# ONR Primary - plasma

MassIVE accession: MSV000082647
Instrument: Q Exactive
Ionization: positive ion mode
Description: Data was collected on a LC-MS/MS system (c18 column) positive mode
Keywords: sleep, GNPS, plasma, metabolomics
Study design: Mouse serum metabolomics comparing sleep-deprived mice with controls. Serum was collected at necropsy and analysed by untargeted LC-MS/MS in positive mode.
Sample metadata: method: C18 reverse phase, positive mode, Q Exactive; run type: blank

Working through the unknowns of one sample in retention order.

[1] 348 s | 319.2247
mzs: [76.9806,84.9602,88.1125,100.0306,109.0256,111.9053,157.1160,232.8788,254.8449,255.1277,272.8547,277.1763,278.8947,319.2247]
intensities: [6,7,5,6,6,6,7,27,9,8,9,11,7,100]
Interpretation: Composition C18H32NaO3+; not identified further. This ion alone may not settle the call.

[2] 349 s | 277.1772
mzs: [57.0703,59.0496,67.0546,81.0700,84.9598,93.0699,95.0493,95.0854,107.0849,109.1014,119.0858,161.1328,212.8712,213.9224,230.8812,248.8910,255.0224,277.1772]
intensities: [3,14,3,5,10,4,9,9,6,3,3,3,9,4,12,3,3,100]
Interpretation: Tentative composition C15H26NaO3+. A better scan would help confirm this. (p = 0.71).
Assigned peaks: 57.0703 = C4H9+; 59.0496 = C3H7O+; 67.0546 = C5H7+; 81.0700 = C6H9+; 93.0699 = C7H9+; 95.0493 = C6H7O+; 95.0854 = C7H11+; 107.0849 = C8H11+; 109.1014 = C8H13+; 119.0858 = C9H11+; 161.1328 = C12H17+; 277.1772 = C15H26NaO3+ precursor

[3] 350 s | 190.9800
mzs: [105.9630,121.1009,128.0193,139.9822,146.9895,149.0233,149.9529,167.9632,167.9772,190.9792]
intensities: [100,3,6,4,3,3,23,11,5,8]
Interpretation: Likely inorganic or metal-containing ion. (p = 0.80)

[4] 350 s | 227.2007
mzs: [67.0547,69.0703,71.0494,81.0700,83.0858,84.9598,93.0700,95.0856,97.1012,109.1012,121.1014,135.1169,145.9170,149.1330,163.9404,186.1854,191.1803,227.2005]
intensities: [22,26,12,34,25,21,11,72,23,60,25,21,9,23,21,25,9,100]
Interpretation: C14H27O2+; most likely C14H26O2 as [M+H]+. No structure assigned. (p = 0.88).
Assigned peaks: 67.0547 = C5H7+; 69.0703 = C5H9+; 71.0494 = C4H7O+; 81.0700 = C6H9+; 83.0858 = C6H11+; 93.0700 = C7H9+; 95.0856 = C7H11+; 97.1012 = C7H13+; 109.1012 = C8H13+; 121.1014 = C9H13+; 149.1330 = C11H17+ (C3H10O2 lost); 191.1803 = C14H23+ (2 H2O lost); 227.2005 = C14H27O2+ precursor
Candidates for C14H26O2 [M+H]+, with the chance of each: oxacyclopentadecan-8-one, O=C1CCCCCCCOCCCCCC1 6%; 14-hydroxytetradec-9-en-2-one, CC(=O)CCCCCCC=CCCCCO 5%; tetradeca-5,9-diene-1,14-diol, OCCCCC=CCCC=CCCCCO 4%; not listed 85%

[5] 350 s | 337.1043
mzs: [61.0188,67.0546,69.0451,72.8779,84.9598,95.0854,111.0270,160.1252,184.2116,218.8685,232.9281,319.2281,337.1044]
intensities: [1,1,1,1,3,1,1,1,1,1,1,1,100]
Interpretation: Tentative composition C18H18NaO5+. A better scan would help confirm this.

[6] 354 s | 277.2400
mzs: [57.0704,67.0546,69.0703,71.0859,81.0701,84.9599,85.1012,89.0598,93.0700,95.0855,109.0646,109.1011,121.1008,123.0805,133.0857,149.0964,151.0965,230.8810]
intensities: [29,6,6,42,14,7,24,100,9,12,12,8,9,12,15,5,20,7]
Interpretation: Small ions: 85.1012 C6H13+, 71.0859 C5H11+, 69.0703 C5H9+, 67.0546 C5H7+, 57.0704 C4H9+.

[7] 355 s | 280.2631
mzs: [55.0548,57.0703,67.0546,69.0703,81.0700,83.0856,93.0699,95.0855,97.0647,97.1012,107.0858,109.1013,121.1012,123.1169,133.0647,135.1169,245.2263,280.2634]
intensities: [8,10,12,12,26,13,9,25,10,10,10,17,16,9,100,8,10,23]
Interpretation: Composition C18H34NO+; not identified further. (p = 1.00).
Assigned peaks: 55.0548 = C4H7+; 57.0703 = C4H9+; 67.0546 = C5H7+; 69.0703 = C5H9+; 81.0700 = C6H9+; 83.0856 = C6H11+; 93.0699 = C7H9+; 95.0855 = C7H11+; 97.0647 = C6H9O+; 97.1012 = C7H13+; 107.0858 = C8H11+; 109.1013 = C8H13+; 121.1012 = C9H13+; 123.1169 = C9H15+; 135.1169 = C10H15+; 245.2263 = C18H29+ (H2O + NH3 lost); 280.2634 = C18H34NO+ precursor

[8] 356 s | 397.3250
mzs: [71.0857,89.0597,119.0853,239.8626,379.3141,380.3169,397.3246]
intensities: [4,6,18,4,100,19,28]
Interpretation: Ranked ion formulas (unconfirmed): C23H45N2OS+ (score 0.26, explains 65%). Mass differences fit H2O to 379.3141. Small ions: 119.0853 C9H11+, 89.0597 C4H9O2+.

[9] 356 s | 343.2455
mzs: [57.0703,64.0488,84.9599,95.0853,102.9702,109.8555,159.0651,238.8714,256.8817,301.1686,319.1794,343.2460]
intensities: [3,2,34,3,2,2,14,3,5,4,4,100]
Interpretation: Tentative composition C17H36NaO5+. This ion alone may not settle the call.

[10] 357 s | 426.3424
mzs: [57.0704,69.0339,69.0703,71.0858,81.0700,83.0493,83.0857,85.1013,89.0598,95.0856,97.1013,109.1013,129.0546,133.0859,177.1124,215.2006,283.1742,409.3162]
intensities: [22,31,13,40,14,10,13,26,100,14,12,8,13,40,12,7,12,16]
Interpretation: [M+NH4]+ of C21H44O7; a weak lead is CCCCCCCCCOCCOCCOCCOCCOCCOCCO or something close to it. Likely class: Organooxygen compounds. (p = 0.52).
Assigned peaks: 57.0704 = C4H9+; 69.0339 = C4H5O+; 69.0703 = C5H9+; 71.0858 = C5H11+; 81.0700 = C6H9+; 83.0493 = C5H7O+; 83.0857 = C6H11+; 85.1013 = C6H13+; 89.0598 = C4H9O2+; 95.0856 = C7H11+; 97.1013 = C7H13+; 109.1013 = C8H13+; 129.0546 = C6H9O3+; 133.0859 = C6H13O3+; 177.1124 = C8H17O4+; 215.2006 = C13H27O2+; 283.1742 = C12H27O7+; 409.3162 = C21H45O7+ (NH3 lost)
Candidates for C21H44O7 [M+NH4]+, with the chance of each: CCCCCCCCCOCCOCCOCCOCCOCCOCCO 41%; CCC(C)CCCCCOCCOCCOCCOCCOCCOCCO (in silico) 3%; not listed 56%

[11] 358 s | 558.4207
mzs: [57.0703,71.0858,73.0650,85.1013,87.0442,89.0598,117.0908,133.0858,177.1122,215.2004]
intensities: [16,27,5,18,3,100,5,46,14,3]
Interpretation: [M+NH4]+ of C27H56O10; best candidate, uncertain: CCCCCCCCCOCCOCCOCCOCCOCCOCCOCCOCCOCCO. (p = 0.54).
Assigned peaks: 57.0703 = C4H9+; 71.0858 = C5H11+; 73.0650 = C4H9O+; 85.1013 = C6H13+; 89.0598 = C4H9O2+; 117.0908 = C6H13O2+; 133.0858 = C6H13O3+; 177.1122 = C8H17O4+
Candidates for C27H56O10 [M+NH4]+, with the chance of each: CCCCCCCCCOCCOCCOCCOCCOCCOCCOCCOCCOCCO 54%; not listed 46%

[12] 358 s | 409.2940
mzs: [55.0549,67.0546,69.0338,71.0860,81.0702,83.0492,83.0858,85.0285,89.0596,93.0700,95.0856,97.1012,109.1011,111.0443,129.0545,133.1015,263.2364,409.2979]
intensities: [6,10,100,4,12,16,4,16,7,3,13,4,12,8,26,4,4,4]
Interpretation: Tentative composition C24H41O5+. This ion alone may not settle the call. (p = 0.72).
Assigned peaks: 55.0549 = C4H7+; 67.0546 = C5H7+; 69.0338 = C4H5O+; 81.0702 = C6H9+; 83.0492 = C5H7O+; 85.0285 = C4H5O2+; 95.0856 = C7H11+; 109.1011 = C8H13+; 111.0443 = C6H7O2+; 129.0545 = C6H9O3+; 263.2364 = C18H31O+; 409.2979 = C24H41O5+ precursor

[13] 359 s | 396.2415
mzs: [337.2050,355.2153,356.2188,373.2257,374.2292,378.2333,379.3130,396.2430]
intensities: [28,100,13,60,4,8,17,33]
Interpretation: Tentative composition C18H38NO6S+. This ion alone may not settle the call. (p = 0.57).
Assigned peaks: 337.2050 = C16H33O5S+ (C2H5NO lost); 355.2153 = C16H35O6S+ (C2H3N lost); 396.2430 = C18H38NO6S+ precursor

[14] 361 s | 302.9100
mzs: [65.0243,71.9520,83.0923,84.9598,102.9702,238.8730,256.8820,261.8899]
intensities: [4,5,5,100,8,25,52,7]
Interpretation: Likely inorganic or metal-containing ion. (p = 0.80)

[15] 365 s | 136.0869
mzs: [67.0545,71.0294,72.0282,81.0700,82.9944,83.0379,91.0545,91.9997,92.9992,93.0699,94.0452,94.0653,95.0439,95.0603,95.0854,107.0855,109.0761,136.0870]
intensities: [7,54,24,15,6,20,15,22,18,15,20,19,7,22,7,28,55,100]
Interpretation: Composition C7H10N3+; not identified further.
